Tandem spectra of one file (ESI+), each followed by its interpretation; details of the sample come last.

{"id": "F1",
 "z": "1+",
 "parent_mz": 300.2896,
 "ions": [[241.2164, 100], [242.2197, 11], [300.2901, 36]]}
Likely formula C18H38NO2 ([M]+, ion C18H38NO2+). Estimated probability 0.88. Retention time: 1.0 min.
Candidates for C18H38NO2 [M]+, with the chance of each: 0.20 trimethyl(2-tridecanoyloxyethyl)azanium, CCCCCCCCCCCCC(=O)OCC[N+](C)(C)C (in silico) | 0.80 something else
Peaks: 300.2901 C18H38NO2+ precursor | 241.2164 C15H29O2+

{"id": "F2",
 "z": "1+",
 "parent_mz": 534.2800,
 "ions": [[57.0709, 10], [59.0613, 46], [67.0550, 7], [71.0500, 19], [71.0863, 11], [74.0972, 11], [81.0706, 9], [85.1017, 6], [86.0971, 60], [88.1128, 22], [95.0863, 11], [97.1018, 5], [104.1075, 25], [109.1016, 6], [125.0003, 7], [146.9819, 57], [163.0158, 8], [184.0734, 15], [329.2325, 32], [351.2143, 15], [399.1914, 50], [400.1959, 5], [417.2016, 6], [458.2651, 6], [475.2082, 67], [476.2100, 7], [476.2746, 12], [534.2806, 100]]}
A weak lead: PC 15:0;O, C23H46NO9P, [M+Na]+. Estimated probability 0.59. Retention time: 1.0 min.
Peaks: 534.2806 C23H46NNaO9P+ precursor | 476.2746 C21H44NNaO7P+ | 475.2082 C20H37NaO9P+ | 458.2651 C21H42NNaO6P+ | 417.2016 C18H35NaO7P+ | 399.1914 C18H33NaO6P+ | 351.2143 C18H32NaO5+ | 146.9819 C2H5NaO4P+ | 109.1016 C8H13+ | 104.1075 C5H14NO+ | 97.1018 C7H13+ | 95.0863 C7H11+ | 88.1128 C5H14N+ | 86.0971 C5H12N+ | 85.1017 C6H13+ | 81.0706 C6H9+ | 74.0972 C4H12N+ | 71.0863 C5H11+ | 71.0500 C4H7O+ | 67.0550 C5H7+ | 57.0709 C4H9+

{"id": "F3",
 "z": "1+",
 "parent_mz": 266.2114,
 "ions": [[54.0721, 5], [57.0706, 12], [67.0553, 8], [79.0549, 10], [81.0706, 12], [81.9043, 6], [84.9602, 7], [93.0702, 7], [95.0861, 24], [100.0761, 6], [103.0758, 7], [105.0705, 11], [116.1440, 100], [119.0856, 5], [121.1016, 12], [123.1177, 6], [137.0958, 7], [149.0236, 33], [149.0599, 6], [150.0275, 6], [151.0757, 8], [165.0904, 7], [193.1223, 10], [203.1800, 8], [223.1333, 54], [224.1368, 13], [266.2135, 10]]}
The ion is C16H28NO2+. This scan alone may not settle the call. Estimated probability 0.94. Retention time: 1.1 min.
Peaks: 266.2135 C16H28NO2+ precursor | 203.1800 C15H23+ | 193.1223 C12H17O2+ | 151.0757 C9H11O2+ | 137.0958 C9H13O+ | 123.1177 C9H15+ | 121.1016 C9H13+ | 119.0856 C9H11+ | 105.0705 C8H9+ | 103.0758 C5H11O2+ | 95.0861 C7H11+ | 93.0702 C7H9+ | 81.0706 C6H9+ | 79.0549 C6H7+ | 67.0553 C5H7+ | 57.0706 C4H9+

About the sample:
Organism: Homo sapiens
Material: plasma
Extract: chloroform/methanol (2:1)
Dataset: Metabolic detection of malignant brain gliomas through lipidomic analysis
